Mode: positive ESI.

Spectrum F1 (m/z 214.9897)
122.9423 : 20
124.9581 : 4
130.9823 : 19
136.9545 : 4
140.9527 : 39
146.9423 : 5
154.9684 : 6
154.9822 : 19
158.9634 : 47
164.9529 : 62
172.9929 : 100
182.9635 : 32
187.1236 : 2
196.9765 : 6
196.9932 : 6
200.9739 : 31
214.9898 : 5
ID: Reads as inorganic or metal-containing ion. Retention time: 0.6 min.

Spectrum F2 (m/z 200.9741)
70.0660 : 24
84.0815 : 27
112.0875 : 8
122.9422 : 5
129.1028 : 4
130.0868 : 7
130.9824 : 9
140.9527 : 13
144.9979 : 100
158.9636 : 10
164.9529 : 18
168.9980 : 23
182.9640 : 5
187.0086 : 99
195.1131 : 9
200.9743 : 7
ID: Losses from the precursor: 2 H2O to 164.9529, C2H2O to 158.9636, C2H4O2 to 140.9527. Retention time: 0.6 min.

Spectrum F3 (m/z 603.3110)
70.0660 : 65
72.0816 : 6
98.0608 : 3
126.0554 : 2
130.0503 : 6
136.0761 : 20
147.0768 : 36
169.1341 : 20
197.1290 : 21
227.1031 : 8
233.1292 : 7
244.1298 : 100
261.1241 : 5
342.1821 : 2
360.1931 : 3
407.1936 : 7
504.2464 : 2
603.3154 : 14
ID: Small ions: 169.1341 C9H17N2O+, 147.0768 C5H11N2O3+, 136.0761 C8H10NO+, 130.0503 C5H8NO3+. Possible markers: 136.0761 (tyrosine immonium). Retention time: 0.7 min.

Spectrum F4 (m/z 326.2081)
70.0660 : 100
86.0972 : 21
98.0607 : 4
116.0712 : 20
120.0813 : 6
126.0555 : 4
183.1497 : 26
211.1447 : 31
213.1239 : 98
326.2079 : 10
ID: Tentatively Ile-Pro-Pro, CCC(C)C(N)C(=O)N1CCCC1C(=O)N1CCCC1C(=O)O or a related isomer (C16H27N3O4, [M+H]+). Retention time: 0.8 min.
Annotated peaks: 70.0660 C4H8N+; 86.0972 C5H12N+; 98.0607 C5H8NO+; 116.0712 C5H10NO2+; 120.0813 C8H10N+; 126.0555 C6H8NO2+; 183.1497 C10H19N2O+; 211.1447 C11H19N2O2+; 213.1239 C10H17N2O3+; 326.2079 precursor
Structure candidates for C16H27N3O4 [M+H]+, most likely first: Ile-Pro-Pro, CCC(C)C(N)C(=O)N1CCCC1C(=O)N1CCCC1C(=O)O (57%); Leu-Pro-Pro, CC(C)CC(N)C(=O)N1CCCC1C(=O)N1CCCC1C(=O)O (13%); other (30%)

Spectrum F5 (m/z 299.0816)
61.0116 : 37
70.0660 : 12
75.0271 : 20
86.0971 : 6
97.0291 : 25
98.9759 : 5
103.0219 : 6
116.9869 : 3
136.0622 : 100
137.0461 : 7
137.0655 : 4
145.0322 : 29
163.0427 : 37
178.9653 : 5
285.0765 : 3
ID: Ion formula C11H15N4O4S+; adduct and structure open. Class: 5'-deoxyribonucleosides. Retention time: 0.9 min.
Annotated peaks: 61.0116 C2H5S+; 70.0660 C4H8N+; 75.0271 C3H7S+; 86.0971 C5H12N+; 97.0291 C5H5O2+; 98.9759 H3O4S+; 103.0219 C4H7OS+; 137.0461 C5H5N4O+; 145.0322 C6H9O2S+; 163.0427 C6H11O3S+

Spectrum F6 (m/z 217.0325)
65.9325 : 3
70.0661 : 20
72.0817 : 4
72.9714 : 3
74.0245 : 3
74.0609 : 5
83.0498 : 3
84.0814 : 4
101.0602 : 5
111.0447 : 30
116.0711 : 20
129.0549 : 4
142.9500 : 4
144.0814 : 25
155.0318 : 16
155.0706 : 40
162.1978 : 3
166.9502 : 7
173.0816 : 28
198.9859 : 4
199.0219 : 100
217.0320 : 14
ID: Losses from the precursor: H2O to 199.0219. Retention time: 0.9 min.

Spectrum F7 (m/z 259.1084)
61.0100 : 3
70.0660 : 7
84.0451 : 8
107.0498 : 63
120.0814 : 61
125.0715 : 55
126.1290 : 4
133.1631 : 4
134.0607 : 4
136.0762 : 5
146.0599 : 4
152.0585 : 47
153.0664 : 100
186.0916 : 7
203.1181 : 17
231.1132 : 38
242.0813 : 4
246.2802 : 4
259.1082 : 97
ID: Tentatively O=C1NC(Cc2ccc(O)cc2)C(=O)N2CCC=C12 or a related isomer (C14H14N2O3, [M+H]+). Retention time: 2.4 min.
Annotated peaks: 70.0660 C4H8N+; 84.0451 C4H6NO+; 107.0498 C7H7O+; 120.0814 C8H10N+; 125.0715 C6H9N2O+; 136.0762 C8H10NO+; 146.0599 C9H8NO+; 152.0585 C7H8N2O2+•; 153.0664 C7H9N2O2+; 186.0916 C12H12NO+ (C2H3NO2 lost); 203.1181 C12H15N2O+ (C2O2 lost); 231.1132 C13H15N2O2+ (CO lost); 259.1082 precursor
Structure candidates for C14H14N2O3 [M+H]+, most likely first: O=C1NC(Cc2ccc(O)cc2)C(=O)N2CCC=C12 (36%); other (64%)

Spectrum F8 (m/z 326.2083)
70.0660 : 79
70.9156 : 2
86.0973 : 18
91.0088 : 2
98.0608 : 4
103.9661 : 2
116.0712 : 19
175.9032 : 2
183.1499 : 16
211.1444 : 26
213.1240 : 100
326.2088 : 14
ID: Tentatively Ile-Pro-Pro, CCC(C)C(N)C(=O)N1CCCC1C(=O)N1CCCC1C(=O)O or a related isomer (C16H27N3O4, [M+H]+). Retention time: 2.6 min.
Annotated peaks: 70.0660 C4H8N+; 86.0973 C5H12N+; 116.0712 C5H10NO2+; 183.1499 C10H19N2O+; 211.1444 C11H19N2O2+; 213.1240 C10H17N2O3+; 326.2088 precursor
Structure candidates for C16H27N3O4 [M+H]+, most likely first: Ile-Pro-Pro, CCC(C)C(N)C(=O)N1CCCC1C(=O)N1CCCC1C(=O)O (57%); Leu-Pro-Pro, CC(C)CC(N)C(=O)N1CCCC1C(=O)N1CCCC1C(=O)O (13%); other (30%)

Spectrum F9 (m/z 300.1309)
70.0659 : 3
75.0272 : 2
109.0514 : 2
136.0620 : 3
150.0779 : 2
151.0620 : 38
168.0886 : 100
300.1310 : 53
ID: Likely formula C11H17N5O5 ([M+H]+, ion C11H18N5O5+). Retention time: 2.6 min.
Annotated peaks: 151.0620 C6H7N4O+; 168.0886 C6H10N5O+; 300.1310 precursor
Structure candidates for C11H17N5O5 [M+H]+, most likely first: CN1CN(C2OC(CO)C(O)C2O)c2nc(N)[nH]c(=O)c21 (7%); CC1(N)N=C2C(=NCN2C2OC(CO)C(O)C2O)C(=O)N1 (6%); NC1=NC(O)CNc2c1ncn2C1OC(CO)C(O)C1O (5%); other (82%)

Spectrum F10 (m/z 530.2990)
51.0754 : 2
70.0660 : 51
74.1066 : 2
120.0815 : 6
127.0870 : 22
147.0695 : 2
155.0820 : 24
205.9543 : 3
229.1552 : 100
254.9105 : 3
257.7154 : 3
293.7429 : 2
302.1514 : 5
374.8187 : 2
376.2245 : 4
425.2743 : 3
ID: Tentatively CCC(C)C(NC(=O)C1CCCN1C(=O)C(Cc1ccccc1)NC(=O)C1CCCN1C(=O)CN)C(=O)O or a related isomer (C27H39N5O6, [M+H]+). Retention time: 2.8 min.
Annotated peaks: 70.0660 C4H8N+; 120.0815 C8H10N+; 127.0870 C6H11N2O+; 155.0820 C7H11N2O2+; 229.1552 C11H21N2O3+; 302.1514 C16H20N3O3+; 376.2245 C20H30N3O4+
Structure candidates for C27H39N5O6 [M+H]+, most likely first: CCC(C)C(NC(=O)C1CCCN1C(=O)C(Cc1ccccc1)NC(=O)C1CCCN1C(=O)CN)C(=O)O (30%); CC(C)CC(NC(=O)C1CCCN1C(=O)C(Cc1ccccc1)NC(=O)C1CCCN1C(=O)CN)C(=O)O (21%); other (49%)

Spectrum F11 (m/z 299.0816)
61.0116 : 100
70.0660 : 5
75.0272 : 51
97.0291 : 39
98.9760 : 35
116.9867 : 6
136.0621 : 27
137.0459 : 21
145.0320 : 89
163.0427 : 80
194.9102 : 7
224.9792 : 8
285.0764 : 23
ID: [M+H]+ of C11H14N4O4S; probably 5'-Methylthioinosine, CSCC1OC(n2cnc3c(=O)[nH]cnc32)C(O)C1O or a near isomer. Retention time: 2.9 min.
Annotated peaks: 61.0116 C2H5S+; 70.0660 C4H8N+; 75.0272 C3H7S+; 97.0291 C5H5O2+; 98.9760 H3O4S+; 137.0459 C5H5N4O+; 145.0320 C6H9O2S+; 163.0427 C6H11O3S+
Structure candidates for C11H14N4O4S [M+H]+, most likely first: 5'-Methylthioinosine, CSCC1OC(n2cnc3c(=O)[nH]cnc32)C(O)C1O (37%); other (63%)

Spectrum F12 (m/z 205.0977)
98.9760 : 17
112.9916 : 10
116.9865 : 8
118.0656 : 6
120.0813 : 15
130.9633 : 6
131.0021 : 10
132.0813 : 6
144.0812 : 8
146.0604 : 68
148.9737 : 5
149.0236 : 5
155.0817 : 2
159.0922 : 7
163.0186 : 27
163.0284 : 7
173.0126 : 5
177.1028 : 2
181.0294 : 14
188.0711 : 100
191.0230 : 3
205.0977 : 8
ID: Likely formula C11H12N2O2 ([M+H]+, ion C11H13N2O2+). Retention time: 2.9 min.
Annotated peaks: 118.0656 C8H8N+ (C3H5NO2 lost); 120.0813 C8H10N+ (C3H3NO2 lost); 132.0813 C9H10N+ (C2H3NO2 lost); 144.0812 C10H10N+ (CH3NO2 lost); 146.0604 C9H8NO+ (C2H5NO lost); 159.0922 C10H11N2+ (CH2O2 lost); 188.0711 C11H10NO2+ (NH3 lost); 205.0977 precursor
Structure candidates for C11H12N2O2 [M+H]+, most likely first: 2-(1H-indol-3-ylmethylamino)acetic acid, O=C(O)CNCc1c[nH]c2ccccc12 (20%); Tryptophan, NC(Cc1c[nH]c2ccccc12)C(=O)O (15%); other (65%)

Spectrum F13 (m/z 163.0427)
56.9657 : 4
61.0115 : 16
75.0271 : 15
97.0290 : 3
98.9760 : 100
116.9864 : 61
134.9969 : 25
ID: Best ion formula, uncertain: C6H11O3S+. Some main peaks are unassigned, so the spectrum may be mixed. Retention time: 2.9 min.

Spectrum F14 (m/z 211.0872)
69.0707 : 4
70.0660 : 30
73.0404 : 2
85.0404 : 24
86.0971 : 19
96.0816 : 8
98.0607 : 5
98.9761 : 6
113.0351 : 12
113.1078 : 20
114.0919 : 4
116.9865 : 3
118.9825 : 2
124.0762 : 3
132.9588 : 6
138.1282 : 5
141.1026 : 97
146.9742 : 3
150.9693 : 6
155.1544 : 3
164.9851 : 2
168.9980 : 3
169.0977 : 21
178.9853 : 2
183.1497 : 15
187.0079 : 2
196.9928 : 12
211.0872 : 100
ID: Ion formula C13H11N2O+; adduct and structure open. May be an in-source fragment. Retention time: 3.3 min.

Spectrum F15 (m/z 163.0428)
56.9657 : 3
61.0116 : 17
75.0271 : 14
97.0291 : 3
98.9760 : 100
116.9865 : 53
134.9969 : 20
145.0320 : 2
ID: Best ion formula, uncertain: C6H11O3S+. Some main peaks are unassigned, so the spectrum may be mixed. Retention time: 3.3 min.

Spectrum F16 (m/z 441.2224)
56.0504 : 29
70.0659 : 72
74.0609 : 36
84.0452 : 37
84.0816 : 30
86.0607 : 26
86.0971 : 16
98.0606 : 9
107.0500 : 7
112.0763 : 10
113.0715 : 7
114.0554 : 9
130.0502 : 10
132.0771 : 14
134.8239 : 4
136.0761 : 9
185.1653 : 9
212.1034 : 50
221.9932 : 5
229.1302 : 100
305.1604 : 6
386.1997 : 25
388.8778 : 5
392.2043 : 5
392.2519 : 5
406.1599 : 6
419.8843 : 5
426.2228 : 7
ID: Small ions: 136.0761 C8H10NO+, 130.0502 C5H8NO3+, 114.0554 C5H8NO2+, 113.0715 C5H9N2O+, 112.0763 C6H10NO+, 107.0500 C7H7O+, 98.0606 C5H8NO+, 86.0971 C5H12N+, 86.0607 C4H8NO+, 84.0816 C5H10N+, 84.0452 C4H6NO+, 70.0659 C4H8N+. Possible markers: 86.0971 (leucine or isoleucine immonium), 84.0816 (lysine or pipecolate immonium), 84.0452 (glutamate or glutamine fragment). Retention time: 3.4 min.

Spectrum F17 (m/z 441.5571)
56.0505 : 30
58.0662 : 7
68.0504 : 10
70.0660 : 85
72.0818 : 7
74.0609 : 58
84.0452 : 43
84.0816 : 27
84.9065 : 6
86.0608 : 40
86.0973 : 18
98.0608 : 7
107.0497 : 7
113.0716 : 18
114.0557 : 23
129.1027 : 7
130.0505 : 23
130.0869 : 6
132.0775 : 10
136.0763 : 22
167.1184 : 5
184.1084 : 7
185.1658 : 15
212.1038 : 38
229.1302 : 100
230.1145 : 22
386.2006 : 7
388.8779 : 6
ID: Small ions: 167.1184 C9H15N2O+, 136.0763 C8H10NO+, 130.0869 C6H12NO2+, 130.0505 C5H8NO3+, 129.1027 C6H13N2O+, 114.0557 C5H8NO2+, 113.0716 C5H9N2O+, 107.0497 C7H7O+, 98.0608 C5H8NO+, 86.0973 C5H12N+, 86.0608 C4H8NO+, 84.0816 C5H10N+, 84.0452 C4H6NO+. Possible markers: 136.0763 (tyrosine immonium), 86.0973 (leucine or isoleucine immonium), 84.0816 (lysine or pipecolate immonium). Retention time: 3.4 min.

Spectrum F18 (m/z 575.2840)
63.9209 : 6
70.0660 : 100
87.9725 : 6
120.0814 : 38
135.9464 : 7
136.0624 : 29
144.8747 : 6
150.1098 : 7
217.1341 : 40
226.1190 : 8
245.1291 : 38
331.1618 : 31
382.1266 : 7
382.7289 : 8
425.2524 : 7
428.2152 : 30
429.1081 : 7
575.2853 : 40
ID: [M+H]+ of C27H38N6O8; probably NC(=O)CCC(NC(=O)C1CCCN1C(=O)C1CCCN1C(=O)C(N)Cc1ccccc1)C(=O)NC(CO)C(=O)O or a near isomer. Retention time: 3.4 min.
Annotated peaks: 70.0660 C4H8N+; 120.0814 C8H10N+; 136.0624 C5H6N5+; 217.1341 C13H17N2O+; 226.1190 C10H16N3O3+; 245.1291 C14H17N2O2+; 331.1618 C13H23N4O6+; 382.1266 C16H20N3O8+; 425.2524 C19H33N6O5+; 428.2152 C18H30N5O7+; 575.2853 precursor
Structure candidates for C27H38N6O8 [M+H]+, most likely first: NC(=O)CCC(NC(=O)C1CCCN1C(=O)C1CCCN1C(=O)C(N)Cc1ccccc1)C(=O)NC(CO)C(=O)O (70%); other (30%)

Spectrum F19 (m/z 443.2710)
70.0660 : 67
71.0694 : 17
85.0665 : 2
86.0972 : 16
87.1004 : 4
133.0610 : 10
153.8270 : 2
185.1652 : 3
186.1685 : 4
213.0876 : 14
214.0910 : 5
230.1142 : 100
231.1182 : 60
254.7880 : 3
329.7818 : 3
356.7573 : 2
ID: Best ion formula, uncertain: C20H36N5O6+. The selected precursor is its M+1 isotope peak. Retention time: 3.5 min.

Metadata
Organism or sample type: Pseudomonas putida
Instrument: Q Exactive
Preparation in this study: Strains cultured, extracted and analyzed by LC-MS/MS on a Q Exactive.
Strain: NA-1
Study: Tiny Earth JGI strains Batch 1
MassIVE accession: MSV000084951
